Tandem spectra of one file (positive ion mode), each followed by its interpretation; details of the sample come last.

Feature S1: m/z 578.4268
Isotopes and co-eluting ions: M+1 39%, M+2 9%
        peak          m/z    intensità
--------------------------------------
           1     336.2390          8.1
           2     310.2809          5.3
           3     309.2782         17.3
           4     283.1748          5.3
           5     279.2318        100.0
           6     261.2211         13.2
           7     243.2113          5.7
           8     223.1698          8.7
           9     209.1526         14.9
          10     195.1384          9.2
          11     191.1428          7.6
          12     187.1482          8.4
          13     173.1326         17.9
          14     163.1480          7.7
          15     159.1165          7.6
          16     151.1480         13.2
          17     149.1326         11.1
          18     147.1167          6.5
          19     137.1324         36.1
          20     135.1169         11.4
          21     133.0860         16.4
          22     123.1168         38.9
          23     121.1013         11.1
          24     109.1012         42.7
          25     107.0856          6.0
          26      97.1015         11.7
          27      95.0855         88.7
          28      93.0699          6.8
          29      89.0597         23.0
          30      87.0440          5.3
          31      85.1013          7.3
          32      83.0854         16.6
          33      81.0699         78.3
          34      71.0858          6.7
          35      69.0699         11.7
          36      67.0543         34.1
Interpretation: Ranked ion formulas (unconfirmed): C30H60NO9+ (96% of fragment height). Top candidate: [M+NH4]+ of C30H56O9. Assuming C30H60NO9+: peaks explained: 336.2390 C16H34NO6+, 309.2782 C20H37O2+, 283.1748 C12H27O7+, 279.2318 C18H31O2+, 261.2211 C18H29O+, 243.2113 C18H27+, 223.1698 C14H23O2+, 209.1526 C13H21O2+, 195.1384 C12H19O2+, 191.1428 C13H19O+, 187.1482 C14H19+, 173.1326 C13H17+, 163.1480 C12H19+, 159.1165 C12H15+, 151.1480 C11H19+, 149.1326 C11H17+, 147.1167 C11H15+, 137.1324 C10H17+, 135.1169 C10H15+, 133.0860 C6H13O3+, 123.1168 C9H15+, 121.1013 C9H13+, 109.1012 C8H13+, 107.0856 C8H11+, 97.1015 C7H13+, 95.0855 C7H11+, 93.0699 C7H9+, 89.0597 C4H9O2+, 87.0440 C4H7O2+, 85.1013 C6H13+, 83.0854 C6H11+, 81.0699 C6H9+, 71.0858 C5H11+, 69.0699 C5H9+, 67.0543 C5H7+. Observed at 344 s. CE 30.

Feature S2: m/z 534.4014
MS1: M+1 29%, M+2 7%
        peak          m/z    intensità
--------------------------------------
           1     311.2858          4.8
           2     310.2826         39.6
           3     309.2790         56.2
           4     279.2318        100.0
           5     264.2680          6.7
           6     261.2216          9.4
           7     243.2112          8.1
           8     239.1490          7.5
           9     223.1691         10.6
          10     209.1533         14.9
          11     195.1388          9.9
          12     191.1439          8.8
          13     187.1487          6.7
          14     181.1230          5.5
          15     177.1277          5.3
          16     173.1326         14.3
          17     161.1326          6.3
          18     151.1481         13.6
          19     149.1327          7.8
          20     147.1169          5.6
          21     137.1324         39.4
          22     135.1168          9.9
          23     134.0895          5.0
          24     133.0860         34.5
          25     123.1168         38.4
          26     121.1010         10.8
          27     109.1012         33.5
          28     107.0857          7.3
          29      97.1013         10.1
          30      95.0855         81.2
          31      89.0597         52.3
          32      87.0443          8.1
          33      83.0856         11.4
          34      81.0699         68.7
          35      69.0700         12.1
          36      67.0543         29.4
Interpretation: Low-mass fragments fit 173.1326 C13H17+, 161.1326 C12H17+, 151.1481 C11H19+, 149.1327 C11H17+, 147.1169 C11H15+, 137.1324 C10H17+, 135.1168 C10H15+, 133.0860 C6H13O3+, 123.1168 C9H15+, 121.1010 C9H13+, 109.1012 C8H13+, 107.0857 C8H11+, 97.1013 C7H13+, 95.0855 C7H11+, 89.0597 C4H9O2+, 87.0443 C4H7O2+, 83.0856 C6H11+, 81.0699 C6H9+, 69.0700 C5H9+, 67.0543 C5H7+. Ranked ion formulas (unconfirmed): C28H56NO8+ (94% of fragment height). Observed at 345 s. CE 30.

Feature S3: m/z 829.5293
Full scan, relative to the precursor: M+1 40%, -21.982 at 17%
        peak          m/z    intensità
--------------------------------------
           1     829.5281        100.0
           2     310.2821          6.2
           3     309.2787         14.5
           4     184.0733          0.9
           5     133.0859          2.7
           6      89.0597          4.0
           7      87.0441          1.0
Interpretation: Low-mass fragments fit 133.0859 C6H13O3+, 89.0597 C4H9O2+, 87.0441 C4H7O2+. Observed at 345 s. CE 30.

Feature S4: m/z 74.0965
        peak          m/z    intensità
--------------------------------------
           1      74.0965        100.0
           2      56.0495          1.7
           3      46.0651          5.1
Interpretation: The ion is C4H12N+. Likely class: Organonitrogen compounds. The spectrum may be mixed. Observed at 346 s. CE 30.
Assigned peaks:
- 46.0651 = C2H8N+ (C2H4 lost)
- 74.0965 = C4H12N+ precursor

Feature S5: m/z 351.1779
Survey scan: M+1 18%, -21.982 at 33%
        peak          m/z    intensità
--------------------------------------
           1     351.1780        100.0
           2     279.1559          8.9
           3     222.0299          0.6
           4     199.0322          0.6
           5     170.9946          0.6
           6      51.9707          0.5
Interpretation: Ion formula probably C17H28NaO6+. Observed at 346 s. CE 30.
Assigned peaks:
- 279.1559 = C14H24NaO4+ (C3H4O2 lost)
- 351.1780 = C17H28NaO6+ precursor

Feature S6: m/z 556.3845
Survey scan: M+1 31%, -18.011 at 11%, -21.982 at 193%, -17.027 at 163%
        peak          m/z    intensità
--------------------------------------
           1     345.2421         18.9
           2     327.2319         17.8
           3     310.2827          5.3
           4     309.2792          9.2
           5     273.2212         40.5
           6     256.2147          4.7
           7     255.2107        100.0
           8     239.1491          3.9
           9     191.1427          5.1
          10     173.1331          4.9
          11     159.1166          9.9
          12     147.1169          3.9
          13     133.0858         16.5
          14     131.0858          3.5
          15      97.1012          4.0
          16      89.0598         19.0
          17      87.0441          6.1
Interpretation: Ion formula probably C30H54NO8+. This spectrum alone may not be enough to confirm it. Observed at 346 s. CE 30.
Assigned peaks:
- 87.0441 = C4H7O2+
- 159.1166 = C12H15+
- 173.1331 = C13H17+
- 191.1427 = C13H19O+
- 255.2107 = C19H27+
- 273.2212 = C19H29O+
- 309.2792 = C20H37O2+

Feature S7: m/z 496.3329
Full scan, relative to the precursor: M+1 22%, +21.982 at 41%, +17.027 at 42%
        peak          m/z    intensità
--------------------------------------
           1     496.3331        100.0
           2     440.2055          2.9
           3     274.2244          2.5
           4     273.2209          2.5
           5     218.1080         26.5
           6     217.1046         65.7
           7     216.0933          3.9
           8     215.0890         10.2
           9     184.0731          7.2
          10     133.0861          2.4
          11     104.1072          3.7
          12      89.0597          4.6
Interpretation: Low-mass fragments fit 104.1072 C5H14NO+, 89.0597 C4H9O2+. Observed at 347 s. CE 30.

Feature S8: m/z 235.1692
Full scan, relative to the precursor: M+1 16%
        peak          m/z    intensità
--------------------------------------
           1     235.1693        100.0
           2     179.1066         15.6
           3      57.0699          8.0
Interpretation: [M+H]+ of C15H22O2, probably 3,5-Ditert-butyl-4-hydroxybenzaldehyde, CC(C)(C)c1cc(C=O)cc(C(C)(C)C)c1O. Observed at 347 s. CE 30.
Candidates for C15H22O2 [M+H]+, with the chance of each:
- 3,5-Ditert-butyl-4-hydroxybenzaldehyde, CC(C)(C)c1cc(C=O)cc(C(C)(C)C)c1O, p=0.88
- 3,5-Di-tert-butylsalicylaldehyde, CC(C)(C)c1cc(C=O)c(O)c(C(C)(C)C)c1, p=0.06
- something else, p=0.06
Assigned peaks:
- 57.0699 = C4H9+
- 179.1066 = C11H15O2+ (C4H8 lost)
- 235.1693 = C15H23O2+ precursor

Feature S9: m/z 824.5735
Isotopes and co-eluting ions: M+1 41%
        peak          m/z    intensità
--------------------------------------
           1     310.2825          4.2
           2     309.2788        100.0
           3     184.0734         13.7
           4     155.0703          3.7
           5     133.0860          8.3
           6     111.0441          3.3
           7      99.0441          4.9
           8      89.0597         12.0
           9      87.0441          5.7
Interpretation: Ion formula probably C42H82NO14+. Observed at 347 s. CE 30.
Assigned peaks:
- 87.0441 = C4H7O2+
- 89.0597 = C4H9O2+
- 99.0441 = C5H7O2+
- 133.0860 = C6H13O3+
- 184.0734 = C9H12O4+•
- 309.2788 = C20H37O2+

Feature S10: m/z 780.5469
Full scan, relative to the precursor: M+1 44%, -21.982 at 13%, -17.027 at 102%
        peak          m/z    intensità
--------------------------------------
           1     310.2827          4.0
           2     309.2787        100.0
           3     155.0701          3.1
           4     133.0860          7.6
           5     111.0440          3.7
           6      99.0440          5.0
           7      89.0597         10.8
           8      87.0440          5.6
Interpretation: C40H78NO13+; most likely C40H74O13 as [M+NH4]+. No structure assigned. Observed at 347 s. CE 30.
Assigned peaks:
- 87.0440 = C4H7O2+
- 89.0597 = C4H9O2+
- 99.0440 = C5H7O2+
- 133.0860 = C6H13O3+
- 309.2787 = C20H37O2+

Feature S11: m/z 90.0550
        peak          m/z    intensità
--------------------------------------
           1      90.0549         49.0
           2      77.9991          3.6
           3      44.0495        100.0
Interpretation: C3H8NO2+; most likely C3H7NO2 as [M+H]+. No structure assigned. The spectrum may be mixed. Observed at 348 s. CE 30.
Candidates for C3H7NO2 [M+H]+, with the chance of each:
- Alanine, CC(N)C(=O)O, p=0.27
- Sarcosine, CNCC(=O)O, p=0.03
- something else, p=0.70
Assigned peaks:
- 44.0495 = C2H6N+ (CH2O2 lost)
- 90.0549 = C3H8NO2+ precursor

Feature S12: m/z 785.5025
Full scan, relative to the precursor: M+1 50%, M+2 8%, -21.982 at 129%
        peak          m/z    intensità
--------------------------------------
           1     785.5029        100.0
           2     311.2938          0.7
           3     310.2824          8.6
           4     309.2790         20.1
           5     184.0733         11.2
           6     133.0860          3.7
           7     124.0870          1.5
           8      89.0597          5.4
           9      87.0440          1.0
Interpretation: Low-mass fragments fit 133.0860 C6H13O3+, 124.0870 C6H10N3+, 89.0597 C4H9O2+. Observed at 348 s. CE 30.

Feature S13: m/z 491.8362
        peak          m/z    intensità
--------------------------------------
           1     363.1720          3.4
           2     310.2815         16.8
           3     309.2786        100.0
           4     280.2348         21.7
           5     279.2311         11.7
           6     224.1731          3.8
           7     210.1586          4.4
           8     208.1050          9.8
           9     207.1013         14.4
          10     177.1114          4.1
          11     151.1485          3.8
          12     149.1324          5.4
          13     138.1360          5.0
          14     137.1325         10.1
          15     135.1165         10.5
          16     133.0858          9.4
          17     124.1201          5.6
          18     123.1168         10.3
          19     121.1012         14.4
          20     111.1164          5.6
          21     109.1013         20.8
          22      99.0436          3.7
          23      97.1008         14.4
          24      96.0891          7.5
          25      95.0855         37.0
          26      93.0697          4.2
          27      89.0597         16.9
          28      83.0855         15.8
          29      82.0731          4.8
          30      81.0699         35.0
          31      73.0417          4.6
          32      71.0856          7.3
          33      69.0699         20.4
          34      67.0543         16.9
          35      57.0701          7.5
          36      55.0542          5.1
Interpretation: Low-mass fragments fit 149.1324 C11H17+, 137.1325 C10H17+, 135.1165 C10H15+, 133.0858 C6H13O3+, 123.1168 C9H15+, 121.1012 C9H13+, 111.1164 C8H15+, 109.1013 C8H13+, 97.1008 C7H13+, 95.0855 C7H11+, 89.0597 C4H9O2+, 83.0855 C6H11+, 81.0699 C6H9+, 71.0856 C5H11+, 69.0699 C5H9+, 67.0543 C5H7+, 57.0701 C4H9+, 55.0542 C4H7+. The spectrum may be mixed. Observed at 350 s. CE 30.

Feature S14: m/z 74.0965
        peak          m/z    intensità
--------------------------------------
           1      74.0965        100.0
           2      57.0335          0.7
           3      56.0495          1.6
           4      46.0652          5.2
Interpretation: The ion is C4H12N+. Likely class: Organonitrogen compounds. The spectrum may be mixed. Observed at 350 s. CE 30.
Assigned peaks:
- 46.0652 = C2H8N+ (C2H4 lost)
- 74.0965 = C4H12N+ precursor

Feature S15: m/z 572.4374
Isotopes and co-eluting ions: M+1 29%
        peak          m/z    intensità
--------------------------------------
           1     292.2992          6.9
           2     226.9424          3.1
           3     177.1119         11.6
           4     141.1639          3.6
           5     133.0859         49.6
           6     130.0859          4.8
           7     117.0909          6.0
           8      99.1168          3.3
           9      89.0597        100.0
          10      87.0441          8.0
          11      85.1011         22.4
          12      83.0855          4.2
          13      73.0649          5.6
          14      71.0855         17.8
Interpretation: [M+NH4]+ of C28H58O10; a weak lead is CCCCCCCCCCOCCOCCOCCOCCOCCOCCOCCOCCOCCO or something close to it. Likely class: Organooxygen compounds. Observed at 351 s. CE 30.
Candidates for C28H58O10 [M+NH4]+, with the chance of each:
- CCCCCCCCCCOCCOCCOCCOCCOCCOCCOCCOCCOCCO, p=0.52
- CC(C)CCCCCCCOCCOCCOCCOCCOCCOCCOCCOCCOCCO, p=0.04
- something else, p=0.44
Assigned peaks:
- 71.0855 = C5H11+
- 73.0649 = C4H9O+
- 83.0855 = C6H11+
- 85.1011 = C6H13+
- 87.0441 = C4H7O2+
- 89.0597 = C4H9O2+
- 117.0909 = C6H13O2+
- 133.0859 = C6H13O3+
- 177.1119 = C8H17O4+
- 292.2992 = C20H38N+

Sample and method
Source: Lacticaseibacillus casei
Instrument: Thermo Orbitrap Exploris 120
Treatment: hydrogen peroxide oxidative stress
Method: positive ion mode, reversed phase
Time: 2 hours
Medium: MRS
Material: bacterial cells
Genotype: wild type
Dose: 1.5 mM
Title: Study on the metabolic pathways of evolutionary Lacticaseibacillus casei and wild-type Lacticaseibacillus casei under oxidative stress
